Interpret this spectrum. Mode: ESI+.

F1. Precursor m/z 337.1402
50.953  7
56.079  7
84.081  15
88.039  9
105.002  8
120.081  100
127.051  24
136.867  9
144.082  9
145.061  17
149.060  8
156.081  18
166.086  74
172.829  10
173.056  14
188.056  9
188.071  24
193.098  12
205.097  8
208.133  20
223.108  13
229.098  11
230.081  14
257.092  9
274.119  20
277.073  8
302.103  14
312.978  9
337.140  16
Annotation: Mass differences fit H2O + NH3 to 302.103. Small ions: 173.056 C6H9N2O4+, 156.081 C11H10N+, 145.061 C5H9N2O3+, 127.051 C5H7N2O2+, 120.081 C8H10N+, 88.039 C3H6NO2+, 84.081 C5H10N+. Ranked ion formulas (unconfirmed): C16H21N2O6+, score 0.28. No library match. Elutes at 1.6 min.

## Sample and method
Species: Homo sapiens
Mass spectrometer: Q Exactive
Study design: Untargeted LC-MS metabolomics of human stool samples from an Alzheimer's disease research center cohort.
Material: stool
Project: U19 Stanford ADRC Samples
